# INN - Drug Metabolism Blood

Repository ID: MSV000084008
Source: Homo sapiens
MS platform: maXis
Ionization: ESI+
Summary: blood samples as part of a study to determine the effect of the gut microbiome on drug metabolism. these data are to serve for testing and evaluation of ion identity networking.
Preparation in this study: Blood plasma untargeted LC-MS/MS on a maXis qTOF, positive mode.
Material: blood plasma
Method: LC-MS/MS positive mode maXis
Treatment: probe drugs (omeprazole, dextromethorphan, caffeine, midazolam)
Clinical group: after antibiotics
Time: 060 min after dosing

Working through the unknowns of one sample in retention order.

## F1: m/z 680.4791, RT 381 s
50-100%: m/z 663.4558 [C42H64O4P+]
15-50%: m/z 607.3895 [C38H56O4P+], 664.4731, 551.3261 [C34H48O4P+], 608.3961, 495.2636 [C30H40O4P+]
4-15%: m/z 677.4416, 340.0688, 496.2672, 247.1685, 439.2027 [C26H32O4P+], 301.7523, 335.1383 [C18H24O4P+], 508.4328, 607.3125, 222.9682, 597.1779, 344.8611, 94.0343, 444.2272 [C25H35NO4P+], 644.4383, 663.1439, 177.0161, 298.1160, 505.1070, 293.2378, 324.1541, 353.8046
-> Likely Tris(2,4-di-tert-butylphenyl)phosphate, CC(C)(C)c1ccc(OP(=O)(Oc2ccc(C(C)(C)C)cc2C(C)(C)C)Oc2ccc(C(C)(C)C)cc2C(C)(C)C)c(C(C)(C)C)c1 (C42H63O4P, [M+NH4]+). Likely class: Organic phosphoric acids and derivatives.
Chance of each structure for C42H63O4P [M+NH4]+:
  Tris(2,4-di-tert-butylphenyl)phosphate, CC(C)(C)c1ccc(OP(=O)(Oc2ccc(C(C)(C)C)cc2C(C)(C)C)Oc2ccc(C(C)(C)C)cc2C(C)(C)C)c(C(C)(C)C)c1: 0.79
  other: 0.21

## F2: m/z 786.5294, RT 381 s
50-100%: m/z 184.0718 [C5H15NO4P+]
15-50%: m/z 784.5858
4-15%: m/z 782.5739, 783.5716, 185.0752, 124.0862
-> Best ion formula, uncertain: C42H77NO10P+. This scan alone may not settle the call.

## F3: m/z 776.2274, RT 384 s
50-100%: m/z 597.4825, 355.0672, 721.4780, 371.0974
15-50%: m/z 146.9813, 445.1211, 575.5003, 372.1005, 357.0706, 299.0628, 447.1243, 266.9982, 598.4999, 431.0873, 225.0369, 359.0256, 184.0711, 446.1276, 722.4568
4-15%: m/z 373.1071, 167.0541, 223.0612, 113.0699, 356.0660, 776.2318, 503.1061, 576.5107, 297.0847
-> Reads as siloxane background ion. This scan alone may not settle the call.

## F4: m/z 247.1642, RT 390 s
50-100%: m/z 124.0871 [C6H10N3+]
15-50%: m/z 247.1604
4-15%: m/z 125.0909, 181.9731, 220.9796, 148.0795, 109.1017 [C8H13+], 107.9665
-> Best ion formula, uncertain: C12H19N6+. This scan alone may not settle the call.

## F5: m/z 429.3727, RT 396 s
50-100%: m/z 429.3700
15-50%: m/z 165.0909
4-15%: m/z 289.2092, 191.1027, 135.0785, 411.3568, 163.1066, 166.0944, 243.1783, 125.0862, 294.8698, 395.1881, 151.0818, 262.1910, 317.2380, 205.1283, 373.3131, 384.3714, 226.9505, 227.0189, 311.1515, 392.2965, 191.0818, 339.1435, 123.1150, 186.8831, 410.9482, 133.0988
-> Best ion formula, uncertain: C29H49O2+.

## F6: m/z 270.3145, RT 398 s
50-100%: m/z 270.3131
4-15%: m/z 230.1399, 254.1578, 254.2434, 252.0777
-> Best ion formula, uncertain: C18H40N+.

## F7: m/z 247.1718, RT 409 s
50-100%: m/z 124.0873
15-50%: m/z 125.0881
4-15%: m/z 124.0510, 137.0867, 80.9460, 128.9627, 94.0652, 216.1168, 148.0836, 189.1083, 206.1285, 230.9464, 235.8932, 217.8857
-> Best ion formula, uncertain: C16H23O2+.

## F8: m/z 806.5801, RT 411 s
50-100%: m/z 806.5745 [precursor]
15-50%: m/z 184.0717 [C5H15NO4P+], 747.4955 [C43H72O8P+], 623.5009
4-15%: m/z 748.5035, 804.5601, 624.5203, 781.5017, 107.9675, 277.0262, 190.9010, 342.7684, 494.8949, 770.5899, 146.9836 [C4H4O4P+], 804.1961, 662.8981, 764.9427, 242.8065, 304.2089, 716.9448, 309.1295 [C23H17O+], 639.0291, 639.3550, 702.3048, 601.5011, 745.4889, 256.8153
-> Ion C46H81NO8P+, likely [M+H]+ of C46H80NO8P; structure open. This scan alone may not settle the call.

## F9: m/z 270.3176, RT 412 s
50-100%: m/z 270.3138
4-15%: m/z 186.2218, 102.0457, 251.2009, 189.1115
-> Best ion formula, uncertain: C18H40N+.

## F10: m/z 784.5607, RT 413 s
50-100%: m/z 184.0719 [C5H15NO4P+]
15-50%: m/z 780.5542, 781.5581
4-15%: m/z 782.5602, 721.4818 [C41H70O8P+], 598.4830, 722.4784 [C40H69NO8P+], 597.4876, 146.9803, 185.0743
0-4%: m/z 575.4927, 186.0810, 197.0753, 124.9941, 343.8583, 235.9106, 562.7919, 598.1954, 599.5026, 576.5065, 377.6974
-> Best ion formula, uncertain: C43H79NO9P+.

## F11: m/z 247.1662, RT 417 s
50-100%: m/z 124.0870 [C6H10N3+]
4-15%: m/z 247.1700, 206.1385 [C10H16N5+], 80.9499, 125.9697, 136.9779, 189.1126 [C10H13N4+], 166.1197
0-4%: m/z 107.9652, 148.0866, 181.9706
-> Best ion formula, uncertain: C12H19N6+. This scan alone may not settle the call.

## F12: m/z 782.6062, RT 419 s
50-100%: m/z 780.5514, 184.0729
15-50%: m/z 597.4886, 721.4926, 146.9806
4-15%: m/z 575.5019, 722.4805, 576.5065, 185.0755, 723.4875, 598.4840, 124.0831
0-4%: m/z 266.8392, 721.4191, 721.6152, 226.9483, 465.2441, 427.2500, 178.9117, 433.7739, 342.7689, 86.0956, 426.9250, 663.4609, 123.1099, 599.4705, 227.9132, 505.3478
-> Best ion formula, uncertain: C45H85NO7P+.

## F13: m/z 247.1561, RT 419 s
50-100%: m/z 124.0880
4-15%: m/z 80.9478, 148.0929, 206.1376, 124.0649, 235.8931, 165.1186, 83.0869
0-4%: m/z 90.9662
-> By mass alone: 83.0869 C6H11+. Candidate ion formulas, none certain: C12H23O5+ 0.09. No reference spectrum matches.

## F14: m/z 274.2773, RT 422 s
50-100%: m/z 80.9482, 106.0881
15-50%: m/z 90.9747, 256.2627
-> Best ion formula, uncertain: C16H36NO2+. This scan alone may not settle the call.

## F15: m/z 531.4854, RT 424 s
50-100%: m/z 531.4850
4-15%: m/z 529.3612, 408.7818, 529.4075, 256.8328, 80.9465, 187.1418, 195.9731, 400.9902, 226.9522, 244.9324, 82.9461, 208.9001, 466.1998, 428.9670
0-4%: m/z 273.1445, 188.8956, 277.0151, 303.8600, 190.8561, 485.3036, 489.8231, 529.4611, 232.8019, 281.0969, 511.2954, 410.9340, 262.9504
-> The ion is C32H64N2NaO2+. This ion alone may not settle the call.

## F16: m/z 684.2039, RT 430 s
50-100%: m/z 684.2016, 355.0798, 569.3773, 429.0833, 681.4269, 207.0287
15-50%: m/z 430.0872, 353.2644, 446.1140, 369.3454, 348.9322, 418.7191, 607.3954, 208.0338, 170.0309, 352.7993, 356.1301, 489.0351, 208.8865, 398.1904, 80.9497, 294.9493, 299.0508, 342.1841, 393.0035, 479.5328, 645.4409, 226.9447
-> Reads as siloxane background ion. This scan alone may not settle the call.

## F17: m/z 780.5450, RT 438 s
50-100%: m/z 780.5513 [precursor]
15-50%: m/z 597.4849, 184.0717, 721.4908, 722.4883
4-15%: m/z 146.9804 [C2H5NaO4P+], 575.5018, 598.5071, 384.6794
0-4%: m/z 309.1845, 511.8282, 488.1198, 337.2749, 436.7792, 650.9717, 716.5642, 341.8401, 293.9588, 466.2344 [C22H38NNaO6P+], 601.5165, 778.2368, 741.6779, 471.0699, 143.0005, 185.0755, 412.8545, 288.8899, 611.1450
-> Best ion formula, uncertain: C42H80NNaO8P+. This scan alone may not settle the call.

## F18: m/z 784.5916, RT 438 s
50-100%: m/z 184.0721 [C5H15NO4P+]
15-50%: m/z 784.5906 [precursor], 781.5565, 780.5564
4-15%: m/z 782.5810, 598.4861 [C31H69NO7P+], 146.9797, 721.4685, 597.4802 [C32H70O7P+], 614.9950, 723.5024, 185.0680, 575.5082 [C37H67O4+]
0-4%: m/z 222.0936, 186.0747, 722.4848, 656.5908, 566.5424, 197.0379, 722.4386, 660.9457, 86.0959, 216.9246, 437.7733, 606.9680, 709.6681, 184.0455, 579.0201
-> Best ion formula, uncertain: C44H83NO8P+. Likely class: Glycerophospholipids.

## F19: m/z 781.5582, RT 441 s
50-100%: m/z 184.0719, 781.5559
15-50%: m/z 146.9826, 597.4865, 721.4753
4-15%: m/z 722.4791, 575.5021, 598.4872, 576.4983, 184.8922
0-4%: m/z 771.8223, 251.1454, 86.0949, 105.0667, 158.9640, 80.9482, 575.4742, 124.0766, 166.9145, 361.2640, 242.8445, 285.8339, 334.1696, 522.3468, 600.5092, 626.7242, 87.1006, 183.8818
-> Best ion formula, uncertain: C42H80NNaO8P+. What was isolated is the M+1 isotope of that ion.
